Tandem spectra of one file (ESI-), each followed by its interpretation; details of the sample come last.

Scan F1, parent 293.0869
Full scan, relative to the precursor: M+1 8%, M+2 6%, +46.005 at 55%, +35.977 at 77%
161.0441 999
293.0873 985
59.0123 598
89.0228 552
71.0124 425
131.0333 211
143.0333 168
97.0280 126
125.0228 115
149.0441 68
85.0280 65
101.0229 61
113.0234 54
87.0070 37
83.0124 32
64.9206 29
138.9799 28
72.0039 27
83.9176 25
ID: Mass differences fit C5H8O4 to 161.0441, C6H10O5 to 131.0333. Low-mass fragments fit 113.0234 C5H5O3-, 101.0229 C4H5O3-, 89.0228 C3H5O3-, 85.0280 C4H5O2-, 71.0124 C3H3O2-. Commonly read as 89.0228 (lactate), though other structures fit. Formula: undetermined. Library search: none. Retention time: 347 s. CE 30.

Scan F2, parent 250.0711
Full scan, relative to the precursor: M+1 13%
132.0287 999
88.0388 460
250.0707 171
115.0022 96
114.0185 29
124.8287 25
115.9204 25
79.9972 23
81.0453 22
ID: Likely Phenylacetylaspartic acid, O=C(O)CC(NC(=O)Cc1ccccc1)C(=O)O (C12H13NO5, [M-H]-). Class: Carboxylic acids and derivatives. Confidence 0.85. Retention time: 348 s. CE 30.
Possible structures for C12H13NO5 [M-H]- (probability): 0.85 Phenylacetylaspartic acid, O=C(O)CC(NC(=O)Cc1ccccc1)C(=O)O; 0.15 none of these
Peak assignments: 88.0388 C3H6NO2- loss of C9H6O3; 115.0022 C4H3O4- from *C(CC(=O)O)C(=O)O; 132.0287 C4H6NO4- from *NC(CC(=O)O)C(=O)O; 250.0707 C12H12NO5- (precursor)

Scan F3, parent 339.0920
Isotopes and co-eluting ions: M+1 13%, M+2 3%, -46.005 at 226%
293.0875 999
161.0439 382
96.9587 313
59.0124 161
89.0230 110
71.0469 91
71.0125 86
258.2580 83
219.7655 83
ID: Tentative composition C12H19O11-. Retention time: 348 s. CE 30.

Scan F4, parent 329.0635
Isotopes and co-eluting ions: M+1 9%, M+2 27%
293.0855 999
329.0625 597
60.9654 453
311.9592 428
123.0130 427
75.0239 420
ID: Ion C11H18ClO9-, likely [M+Cl]- of C11H18O9; structure open. This ion alone may not settle the call. Confidence 0.89. Retention time: 349 s. CE 30.
Peak assignments: 293.0855 C11H17O9- loss of HCl; 329.0625 C11H18ClO9- (precursor)

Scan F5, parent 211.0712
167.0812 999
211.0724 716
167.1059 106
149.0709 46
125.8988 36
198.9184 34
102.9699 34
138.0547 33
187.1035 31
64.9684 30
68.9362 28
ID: Mass differences fit CO2 to 167.0812. Formula: undetermined. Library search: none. Retention time: 350 s. CE 30.

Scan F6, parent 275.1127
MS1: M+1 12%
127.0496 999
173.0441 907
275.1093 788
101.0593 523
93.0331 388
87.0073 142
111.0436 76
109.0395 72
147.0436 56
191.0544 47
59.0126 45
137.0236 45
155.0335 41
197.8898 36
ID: The ion is C12H19O7-. Class: Organooxygen compounds. Confidence 1.00. Retention time: 352 s. CE 30.
Peak assignments: 59.0126 C2H3O2-; 87.0073 C3H3O3- loss of C9H16O4; 93.0331 C6H5O- loss of C6H14O6; 101.0593 C5H9O2- loss of C7H10O5; 111.0436 C6H7O2- loss of C6H12O5; 137.0236 C7H5O3- loss of C5H14O4; 147.0436 C9H7O2- loss of C3H12O5; 155.0335 C7H7O4- loss of C5H12O3; 173.0441 C7H9O5- loss of C5H10O2; 191.0544 C7H11O6- loss of C5H8O; 275.1093 C12H19O7- (precursor)

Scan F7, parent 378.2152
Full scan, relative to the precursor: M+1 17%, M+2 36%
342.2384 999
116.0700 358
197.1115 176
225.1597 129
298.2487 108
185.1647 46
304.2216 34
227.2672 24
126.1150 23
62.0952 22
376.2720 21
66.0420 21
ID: The ion is C17H33ClN3O4-. A better scan would help confirm this. Retention time: 355 s. CE 30.

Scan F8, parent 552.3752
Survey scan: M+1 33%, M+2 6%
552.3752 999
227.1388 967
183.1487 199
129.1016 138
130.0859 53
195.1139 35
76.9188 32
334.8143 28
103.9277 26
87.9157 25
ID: Formula: undetermined. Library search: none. Retention time: 355 s. CE 30.

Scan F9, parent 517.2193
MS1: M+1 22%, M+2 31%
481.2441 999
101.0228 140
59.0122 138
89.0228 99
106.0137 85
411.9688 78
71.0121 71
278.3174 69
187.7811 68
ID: The ion is C25H38ClO9-. This ion alone may not settle the call. Retention time: 355 s. CE 30.

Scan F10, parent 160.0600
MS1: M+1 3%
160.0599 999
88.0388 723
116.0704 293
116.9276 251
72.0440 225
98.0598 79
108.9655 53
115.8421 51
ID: Likely 2-(2-hydroxypropanoylamino)propanoic acid, CC(O)C(=O)NC(C)C(=O)O (C6H11NO4, [M-H]-). Class: Carboxylic acids and derivatives. Confidence 0.71. Retention time: 356 s. CE 30.
Possible structures for C6H11NO4 [M-H]- (probability): 0.71 2-(2-hydroxypropanoylamino)propanoic acid, CC(O)C(=O)NC(C)C(=O)O; 0.29 none of these
Peak assignments: 72.0440 C3H6NO- loss of C3H4O3; 88.0388 C3H6NO2- loss of C3H4O2; 98.0598 C5H8NO- loss of CH2O3; 116.0704 C5H10NO2- loss of CO2; 160.0599 C6H10NO4- (precursor)

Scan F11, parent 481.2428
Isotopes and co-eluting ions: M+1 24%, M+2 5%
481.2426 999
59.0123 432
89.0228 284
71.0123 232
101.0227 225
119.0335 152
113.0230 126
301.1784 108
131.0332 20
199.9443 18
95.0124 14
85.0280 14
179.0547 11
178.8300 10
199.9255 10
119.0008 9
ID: Mass differences fit C6H12O6 to 301.1784. Low-mass fragments fit 113.0230 C5H5O3-, 101.0227 C4H5O3-, 89.0228 C3H5O3-, 71.0123 C3H3O2-. Commonly read as 113.0230 (hexuronic acid or hexose fragment), 89.0228 (lactate), though other structures fit. Formula: undetermined. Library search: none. Retention time: 356 s. CE 30.

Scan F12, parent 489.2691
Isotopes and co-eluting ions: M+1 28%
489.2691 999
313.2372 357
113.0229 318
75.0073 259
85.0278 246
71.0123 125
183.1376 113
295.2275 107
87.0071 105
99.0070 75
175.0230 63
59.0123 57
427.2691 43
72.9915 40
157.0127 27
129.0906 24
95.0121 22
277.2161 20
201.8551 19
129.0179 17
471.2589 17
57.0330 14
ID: Mass differences fit C6H8O6 to 313.2372. Low-mass fragments fit 113.0229 C5H5O3-, 99.0070 C4H3O3-, 95.0121 C5H3O2-, 87.0071 C3H3O3-, 85.0278 C4H5O2-, 75.0073 C2H3O3-, 72.9915 C2HO3-. Commonly read as 113.0229 (hexuronic acid or hexose fragment), though other structures fit. Formula candidates: C25H37N4O6- (95% of fragment height). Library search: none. Retention time: 357 s. CE 30.

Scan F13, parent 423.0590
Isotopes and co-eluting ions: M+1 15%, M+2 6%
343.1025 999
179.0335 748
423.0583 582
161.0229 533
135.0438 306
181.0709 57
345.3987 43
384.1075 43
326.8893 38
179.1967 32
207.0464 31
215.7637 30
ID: Formula candidates: C16H15N4O8S- (79% of fragment height). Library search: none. Retention time: 358 s. CE 30.

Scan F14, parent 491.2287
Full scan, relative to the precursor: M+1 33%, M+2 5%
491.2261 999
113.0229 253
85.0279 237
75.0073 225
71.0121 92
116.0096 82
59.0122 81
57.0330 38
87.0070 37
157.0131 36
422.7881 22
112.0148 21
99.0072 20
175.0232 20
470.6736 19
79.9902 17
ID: Low-mass fragments fit 157.0131 C6H5O5-, 113.0229 C5H5O3-, 99.0072 C4H3O3-, 85.0279 C4H5O2-, 75.0073 C2H3O3-. Commonly read as 113.0229 (hexuronic acid or hexose fragment), though other structures fit. Formula candidates: C27H31N4O5- (89% of fragment height). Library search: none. Retention time: 364 s. CE 30.

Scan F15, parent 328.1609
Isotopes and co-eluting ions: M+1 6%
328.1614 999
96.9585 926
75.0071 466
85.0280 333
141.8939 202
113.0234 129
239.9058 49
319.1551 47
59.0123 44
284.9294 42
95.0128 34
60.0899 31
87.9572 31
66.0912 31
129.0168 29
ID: Reads as multiply charged ion. This ion alone may not settle the call. Confidence 0.90. Retention time: 364 s. CE 30.

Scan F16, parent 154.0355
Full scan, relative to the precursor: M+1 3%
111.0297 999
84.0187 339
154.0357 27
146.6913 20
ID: Ion C4H4N5O2-, likely [M-H]- of C4H5N5O2; structure open. A better scan would help confirm this. Confidence 0.83. Retention time: 365 s. CE 30.

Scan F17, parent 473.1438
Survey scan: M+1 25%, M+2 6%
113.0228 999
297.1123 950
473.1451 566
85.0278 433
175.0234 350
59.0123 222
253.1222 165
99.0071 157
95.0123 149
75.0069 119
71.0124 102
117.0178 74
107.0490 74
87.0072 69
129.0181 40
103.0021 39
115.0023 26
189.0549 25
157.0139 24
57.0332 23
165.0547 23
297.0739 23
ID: Mass differences fit C6H8O6 to 297.1123. Low-mass fragments fit 113.0228 C5H5O3-, 99.0071 C4H3O3-, 95.0123 C5H3O2-, 87.0072 C3H3O3-, 85.0278 C4H5O2-, 71.0124 C3H3O2-. Commonly read as 113.0228 (hexuronic acid or hexose fragment), though other structures fit. Formula: undetermined. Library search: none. Retention time: 365 s. CE 30.

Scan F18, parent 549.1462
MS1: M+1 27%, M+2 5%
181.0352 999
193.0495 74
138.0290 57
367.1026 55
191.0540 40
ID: Low-mass fragments fit 138.0290 C5H4N3O2-. Formula candidates: C24H21N8O8- (100% of fragment height). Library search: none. Retention time: 365 s. CE 30.

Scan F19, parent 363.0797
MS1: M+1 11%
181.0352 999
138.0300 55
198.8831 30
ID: The ion is C12H11N8O6-. This ion alone may not settle the call. Confidence 0.98. Retention time: 366 s. CE 30.
Peak assignments: 138.0300 C5H4N3O2-; 181.0352 C6H5N4O3- loss of C6H6N4O3

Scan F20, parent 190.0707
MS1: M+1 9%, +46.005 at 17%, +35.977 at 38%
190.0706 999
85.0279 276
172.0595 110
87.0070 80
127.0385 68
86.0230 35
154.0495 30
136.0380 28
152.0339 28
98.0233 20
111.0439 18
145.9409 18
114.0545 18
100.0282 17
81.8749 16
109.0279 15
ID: Ion C7H12NO5-, likely [M-H]- of C7H13NO5; structure open. Confidence 0.82. Retention time: 367 s. CE 30.
Peak assignments: 85.0279 C4H5O2- loss of C3H7NO3; 86.0230 C3H4NO2- loss of C4H8O3; 87.0070 C3H3O3- loss of C4H9NO2; 98.0233 C4H4NO2- loss of C3H8O3; 109.0279 C6H5O2- loss of CH7NO3; 111.0439 C6H7O2- loss of CH5NO3; 114.0545 C5H8NO2- loss of C2H4O3; 127.0385 C6H7O3- loss of CH5NO2; 154.0495 C7H8NO3- loss of 2 H2O; 172.0595 C7H10NO4- loss of H2O; 190.0706 C7H12NO5- (precursor)

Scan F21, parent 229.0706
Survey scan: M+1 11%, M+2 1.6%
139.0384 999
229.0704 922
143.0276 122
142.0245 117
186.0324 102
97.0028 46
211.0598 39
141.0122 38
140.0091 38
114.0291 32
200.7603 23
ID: Formula candidates: C10H13O6- (38% of fragment height). If right, neutral C10H14O6, [M-H]-. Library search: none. Retention time: 369 s. CE 30.

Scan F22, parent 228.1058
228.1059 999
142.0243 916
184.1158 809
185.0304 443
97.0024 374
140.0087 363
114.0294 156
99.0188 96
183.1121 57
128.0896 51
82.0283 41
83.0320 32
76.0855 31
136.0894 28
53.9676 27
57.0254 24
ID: The ion is C10H15N2O4-. What was isolated is the M+1 isotope of that ion. The spectrum may be mixed. Retention time: 374 s. CE 30.

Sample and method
Organism or sample type: Homo sapiens
Acquired on: Thermo Q Exactive Plus Orbitrap
Material: jejunum lumen supernatant
Method: HILIC, negative mode
Time: time point 15
This injection: factor: Time point 15
Data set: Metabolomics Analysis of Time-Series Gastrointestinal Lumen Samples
